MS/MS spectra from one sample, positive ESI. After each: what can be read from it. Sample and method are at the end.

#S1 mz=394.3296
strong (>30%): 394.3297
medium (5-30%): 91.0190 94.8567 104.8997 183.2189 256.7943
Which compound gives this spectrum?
Ion formula C22H45NNaO3+; adduct and structure open. Another ion of the same compound would help confirm this. It comes off at 16.3 min.

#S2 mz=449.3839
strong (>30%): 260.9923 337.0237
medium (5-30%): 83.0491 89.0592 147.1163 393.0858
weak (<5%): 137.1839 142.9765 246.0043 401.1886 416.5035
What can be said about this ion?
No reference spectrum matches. No confident formula. By mass alone: 147.1163 C11H15+, 89.0592 C4H9O2+, 83.0491 C5H7O+. It comes off at 15.4 min.

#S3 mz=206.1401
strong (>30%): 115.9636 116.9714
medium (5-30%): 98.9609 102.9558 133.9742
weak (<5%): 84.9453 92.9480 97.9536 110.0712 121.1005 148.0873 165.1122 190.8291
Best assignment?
Ion formula probably C10H16N5+. The call may need more than this one scan. Some main peaks are unassigned, so the spectrum may be mixed. It comes off at 15.7 min.

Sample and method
Sample origin: Sorghum bicolor
Mass spectrometer: Orbitrap Fusion
Sample metadata: strain: accession PI29; material: root; method: HSS T3 reversed-phase LC, positive ESI, Orbitrap Fusion
Dataset: Sorghum Root Metabolomics
Keywords: Sorghum, root, plant
